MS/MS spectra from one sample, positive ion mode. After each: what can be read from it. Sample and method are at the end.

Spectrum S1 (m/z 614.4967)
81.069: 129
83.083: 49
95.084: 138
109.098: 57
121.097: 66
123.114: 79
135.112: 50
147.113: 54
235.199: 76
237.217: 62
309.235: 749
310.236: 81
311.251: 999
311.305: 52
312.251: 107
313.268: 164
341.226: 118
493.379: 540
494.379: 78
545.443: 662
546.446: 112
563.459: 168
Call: Composition C35H68NO7+; not identified further. This scan alone may not settle the call. Some main peaks are unassigned, so the spectrum may be mixed. tR 15.4 min.

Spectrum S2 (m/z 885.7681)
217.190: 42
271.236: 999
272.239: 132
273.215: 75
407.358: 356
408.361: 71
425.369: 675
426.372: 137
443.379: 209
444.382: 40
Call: Ion formula probably C60H101O4+. This ion alone may not settle the call. Some main peaks are unassigned, so the spectrum may be mixed. tR 15.5 min.

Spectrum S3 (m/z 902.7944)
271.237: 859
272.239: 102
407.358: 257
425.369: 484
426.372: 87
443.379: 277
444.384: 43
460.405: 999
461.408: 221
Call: Ion C60H104NO4+, likely [2M+NH4]+ of C30H50O2; structure open. This ion alone may not settle the call. tR 15.5 min.

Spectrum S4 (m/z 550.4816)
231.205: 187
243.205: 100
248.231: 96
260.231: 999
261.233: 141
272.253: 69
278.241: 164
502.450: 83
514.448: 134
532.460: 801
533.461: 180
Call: Composition C34H64NO4+; not identified further. This scan alone may not settle the call. Some main peaks are unassigned, so the spectrum may be mixed. tR 15.6 min.

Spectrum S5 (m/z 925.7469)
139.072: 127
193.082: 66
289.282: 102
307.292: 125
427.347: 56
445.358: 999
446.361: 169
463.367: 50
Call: Composition C58H101O8+; not identified further. This ion alone may not settle the call. Some main peaks are unassigned, so the spectrum may be mixed. tR 15.6 min.

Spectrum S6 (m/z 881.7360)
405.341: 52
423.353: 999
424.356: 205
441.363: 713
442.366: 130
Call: Ion formula probably C60H97O4+. This scan alone may not settle the call. Some main peaks are unassigned, so the spectrum may be mixed. tR 15.8 min.

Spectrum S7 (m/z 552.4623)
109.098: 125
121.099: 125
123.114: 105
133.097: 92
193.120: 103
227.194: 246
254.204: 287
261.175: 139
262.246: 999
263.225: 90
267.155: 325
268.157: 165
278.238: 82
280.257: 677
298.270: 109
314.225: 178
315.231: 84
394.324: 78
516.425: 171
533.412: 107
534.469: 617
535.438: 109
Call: Precursor loses NH3 to 535.438. No formula scored well. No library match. tR 15.8 min.

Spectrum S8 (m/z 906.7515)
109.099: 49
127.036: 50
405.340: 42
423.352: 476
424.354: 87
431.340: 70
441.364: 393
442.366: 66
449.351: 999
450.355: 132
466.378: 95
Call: Ion formula probably C58H100NO6+. tR 15.8 min.

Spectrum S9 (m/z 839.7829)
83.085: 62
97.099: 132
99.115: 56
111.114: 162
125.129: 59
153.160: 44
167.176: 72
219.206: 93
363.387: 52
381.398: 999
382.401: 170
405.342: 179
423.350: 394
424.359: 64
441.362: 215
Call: By mass alone: 99.115 C7H15+, 97.099 C7H13+, 83.085 C6H11+. No formula scored well. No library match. tR 15.9 min.

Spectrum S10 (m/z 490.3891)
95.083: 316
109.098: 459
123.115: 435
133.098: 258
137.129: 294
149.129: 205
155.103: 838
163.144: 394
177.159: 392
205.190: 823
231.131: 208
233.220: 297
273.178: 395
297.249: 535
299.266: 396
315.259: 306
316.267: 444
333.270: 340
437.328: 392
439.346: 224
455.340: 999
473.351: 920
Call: Ion formula probably C30H52NO4+. Some main peaks are unassigned, so the spectrum may be mixed. tR 16.0 min.

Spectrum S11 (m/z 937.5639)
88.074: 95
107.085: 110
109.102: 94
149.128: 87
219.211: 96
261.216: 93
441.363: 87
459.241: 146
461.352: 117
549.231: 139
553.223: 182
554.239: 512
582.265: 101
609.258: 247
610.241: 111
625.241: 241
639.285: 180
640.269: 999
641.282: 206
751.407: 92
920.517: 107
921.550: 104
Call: By mass alone: 109.102 C8H13+, 88.074 C4H10NO+. No formula scored well. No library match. tR 16.1 min.

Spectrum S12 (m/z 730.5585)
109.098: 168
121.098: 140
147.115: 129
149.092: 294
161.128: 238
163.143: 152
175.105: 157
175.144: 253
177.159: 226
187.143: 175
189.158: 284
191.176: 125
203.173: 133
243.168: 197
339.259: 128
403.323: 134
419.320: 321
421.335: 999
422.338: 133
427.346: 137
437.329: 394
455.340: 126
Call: Ion formula probably C44H76NO7+. This ion alone may not settle the call. Some main peaks are unassigned, so the spectrum may be mixed. tR 16.1 min.

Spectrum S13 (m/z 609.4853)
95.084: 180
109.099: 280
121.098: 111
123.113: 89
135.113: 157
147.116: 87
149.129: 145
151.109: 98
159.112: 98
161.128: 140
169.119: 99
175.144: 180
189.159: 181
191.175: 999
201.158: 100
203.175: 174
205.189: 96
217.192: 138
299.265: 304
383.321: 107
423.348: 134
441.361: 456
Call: Ion formula probably C40H65O4+. This scan alone may not settle the call. Some main peaks are unassigned, so the spectrum may be mixed. tR 16.1 min.

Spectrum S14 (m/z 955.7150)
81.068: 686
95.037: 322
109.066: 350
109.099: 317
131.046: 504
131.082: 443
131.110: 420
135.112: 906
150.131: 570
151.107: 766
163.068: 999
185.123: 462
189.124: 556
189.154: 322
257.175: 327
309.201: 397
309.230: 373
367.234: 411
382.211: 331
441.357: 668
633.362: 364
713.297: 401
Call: Ion formula probably C60H100KO6+. This ion alone may not settle the call. tR 16.2 min.

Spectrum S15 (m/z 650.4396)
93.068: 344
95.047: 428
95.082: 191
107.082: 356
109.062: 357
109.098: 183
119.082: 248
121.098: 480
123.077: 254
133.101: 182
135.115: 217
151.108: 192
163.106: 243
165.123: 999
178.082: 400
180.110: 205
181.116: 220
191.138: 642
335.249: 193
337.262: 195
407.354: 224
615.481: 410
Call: Ion formula probably C40H60NO6+. This ion alone may not settle the call. Some main peaks are unassigned, so the spectrum may be mixed. tR 16.3 min.

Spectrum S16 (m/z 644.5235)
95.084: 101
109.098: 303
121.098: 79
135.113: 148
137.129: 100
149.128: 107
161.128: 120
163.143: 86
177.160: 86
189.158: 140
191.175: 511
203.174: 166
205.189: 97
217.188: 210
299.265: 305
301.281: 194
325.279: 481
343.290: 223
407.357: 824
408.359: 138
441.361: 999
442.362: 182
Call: Composition C40H70NO5+; not identified further. Class: Prenol lipids. This scan alone may not settle the call. tR 16.4 min.

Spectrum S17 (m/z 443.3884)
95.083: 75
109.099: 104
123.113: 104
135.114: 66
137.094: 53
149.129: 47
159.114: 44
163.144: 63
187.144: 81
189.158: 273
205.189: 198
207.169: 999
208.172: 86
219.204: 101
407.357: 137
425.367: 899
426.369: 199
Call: Ion formula probably C30H51O2+. Some main peaks are unassigned, so the spectrum may be mixed. tR 16.5 min.

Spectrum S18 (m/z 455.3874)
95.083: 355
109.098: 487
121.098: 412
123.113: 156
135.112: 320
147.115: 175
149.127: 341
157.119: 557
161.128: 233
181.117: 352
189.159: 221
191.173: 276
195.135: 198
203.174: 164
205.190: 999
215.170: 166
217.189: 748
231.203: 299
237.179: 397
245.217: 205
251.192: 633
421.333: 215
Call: Ion formula probably C31H51O2+. Some main peaks are unassigned, so the spectrum may be mixed. tR 16.6 min.

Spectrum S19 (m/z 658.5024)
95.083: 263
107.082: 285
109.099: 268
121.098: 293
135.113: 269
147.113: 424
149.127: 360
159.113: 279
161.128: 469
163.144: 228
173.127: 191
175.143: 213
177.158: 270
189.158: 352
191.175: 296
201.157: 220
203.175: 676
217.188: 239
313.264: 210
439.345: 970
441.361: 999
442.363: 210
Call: Composition C40H68NO6+; not identified further. This scan alone may not settle the call. Some main peaks are unassigned, so the spectrum may be mixed. tR 16.7 min.

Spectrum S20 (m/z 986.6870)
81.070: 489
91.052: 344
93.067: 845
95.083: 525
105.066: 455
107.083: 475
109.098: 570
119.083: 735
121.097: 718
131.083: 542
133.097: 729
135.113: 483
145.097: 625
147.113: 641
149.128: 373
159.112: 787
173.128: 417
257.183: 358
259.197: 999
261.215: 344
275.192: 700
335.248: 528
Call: Ion formula probably C57H96NO12+. This scan alone may not settle the call. Some main peaks are unassigned, so the spectrum may be mixed. tR 16.7 min.

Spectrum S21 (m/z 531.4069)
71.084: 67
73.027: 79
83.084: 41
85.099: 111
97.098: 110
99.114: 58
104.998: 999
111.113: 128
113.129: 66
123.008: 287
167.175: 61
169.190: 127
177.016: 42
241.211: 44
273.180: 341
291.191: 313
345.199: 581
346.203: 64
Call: Peaks explained: 85.099 C6H13+, 83.084 C6H11+, 73.027 C3H5O2+, 71.084 C5H11+. Tentatively CCCCCCCCCCCCOC(=O)CCSCCC(=O)OCCCCCCC(O)CCCCC or a related isomer (C30H58O5S, [M+H]+). tR 16.7 min.

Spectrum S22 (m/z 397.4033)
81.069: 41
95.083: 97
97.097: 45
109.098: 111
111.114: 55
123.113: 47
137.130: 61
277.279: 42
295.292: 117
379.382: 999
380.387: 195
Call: Composition C26H53O2+; not identified further. This scan alone may not settle the call. Some main peaks are unassigned, so the spectrum may be mixed. tR 16.9 min.

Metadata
Source: Euphorbia cyparissias
Mass spectrometer: Maxis II q-TOF
Preparation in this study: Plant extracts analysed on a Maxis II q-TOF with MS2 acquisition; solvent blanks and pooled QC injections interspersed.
Project: Various plant parts
